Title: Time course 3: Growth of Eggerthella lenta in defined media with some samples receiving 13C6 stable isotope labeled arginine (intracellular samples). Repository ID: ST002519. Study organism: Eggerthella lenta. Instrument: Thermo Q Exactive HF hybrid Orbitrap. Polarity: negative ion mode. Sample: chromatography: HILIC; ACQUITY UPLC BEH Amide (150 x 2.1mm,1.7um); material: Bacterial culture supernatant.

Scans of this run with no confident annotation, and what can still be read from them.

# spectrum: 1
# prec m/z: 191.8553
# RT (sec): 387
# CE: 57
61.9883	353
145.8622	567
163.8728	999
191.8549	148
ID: Likely inorganic or metal-containing ion.

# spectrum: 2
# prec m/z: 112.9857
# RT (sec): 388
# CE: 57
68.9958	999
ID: Likely Trifluoroacetic acid, O=C(O)C(F)(F)F (C2HF3O2, [M-H]-). This scan alone may not settle the call.
Candidates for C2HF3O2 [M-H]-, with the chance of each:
Trifluoroacetic acid, O=C(O)C(F)(F)F (76%)
none of these (24%)
Peak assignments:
68.9958 = CF3- (CO2 lost)

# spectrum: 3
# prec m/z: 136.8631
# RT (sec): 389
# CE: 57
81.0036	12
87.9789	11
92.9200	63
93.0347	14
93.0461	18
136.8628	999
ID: Likely inorganic or metal-containing ion. This scan alone may not settle the call.

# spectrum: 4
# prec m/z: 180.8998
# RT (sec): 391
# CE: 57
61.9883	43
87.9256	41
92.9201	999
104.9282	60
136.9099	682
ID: Likely inorganic or metal-containing ion.

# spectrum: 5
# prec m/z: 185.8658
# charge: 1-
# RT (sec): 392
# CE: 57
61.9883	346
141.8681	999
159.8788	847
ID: Likely inorganic or metal-containing ion.

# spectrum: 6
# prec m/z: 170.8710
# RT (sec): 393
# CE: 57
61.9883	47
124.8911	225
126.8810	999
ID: Likely inorganic or metal-containing ion.

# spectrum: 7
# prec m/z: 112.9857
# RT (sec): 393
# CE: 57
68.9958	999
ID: [M-H]- of C2HF3O2; best candidate, uncertain: Trifluoroacetic acid, O=C(O)C(F)(F)F. Class: Carboxylic acids and derivatives. This scan alone may not settle the call.
Candidates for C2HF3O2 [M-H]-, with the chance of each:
Trifluoroacetic acid, O=C(O)C(F)(F)F (66%)
2,2-difluoro-2-hydroxyacetyl fluoride, O=C(F)C(O)(F)F (4%)
none of these (30%)
Peak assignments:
68.9958 = CF3- (CO2 lost)

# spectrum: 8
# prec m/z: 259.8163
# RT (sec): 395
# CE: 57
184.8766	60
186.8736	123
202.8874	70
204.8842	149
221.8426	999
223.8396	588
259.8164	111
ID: Likely inorganic or metal-containing ion.

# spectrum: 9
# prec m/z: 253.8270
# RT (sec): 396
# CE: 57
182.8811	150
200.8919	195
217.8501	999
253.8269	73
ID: Likely inorganic or metal-containing ion.

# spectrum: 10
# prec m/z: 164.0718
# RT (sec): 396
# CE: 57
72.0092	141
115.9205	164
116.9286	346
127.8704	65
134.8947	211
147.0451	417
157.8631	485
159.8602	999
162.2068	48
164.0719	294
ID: Composition C9H10NO2-; not identified further. The spectrum may be mixed.

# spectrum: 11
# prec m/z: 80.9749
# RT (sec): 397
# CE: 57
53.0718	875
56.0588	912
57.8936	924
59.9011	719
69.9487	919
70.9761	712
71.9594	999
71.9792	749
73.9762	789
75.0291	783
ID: Likely inorganic or metal-containing ion.

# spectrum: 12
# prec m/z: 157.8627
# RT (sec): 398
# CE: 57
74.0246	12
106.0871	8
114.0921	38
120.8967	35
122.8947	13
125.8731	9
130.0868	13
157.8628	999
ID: Likely inorganic or metal-containing ion. This scan alone may not settle the call.

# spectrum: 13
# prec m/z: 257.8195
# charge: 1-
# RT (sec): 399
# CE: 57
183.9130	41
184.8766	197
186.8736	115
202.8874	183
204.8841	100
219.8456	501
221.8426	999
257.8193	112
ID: Likely inorganic or metal-containing ion.

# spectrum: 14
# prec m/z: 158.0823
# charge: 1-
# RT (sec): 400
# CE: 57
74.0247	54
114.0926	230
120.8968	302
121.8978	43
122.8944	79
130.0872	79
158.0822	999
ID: Ion C7H12NO3-, likely [M-H]- of C7H13NO3; structure open. The spectrum may be mixed.

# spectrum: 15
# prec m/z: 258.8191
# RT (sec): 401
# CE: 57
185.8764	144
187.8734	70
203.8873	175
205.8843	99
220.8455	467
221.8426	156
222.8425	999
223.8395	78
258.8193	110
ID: Likely inorganic or metal-containing ion.
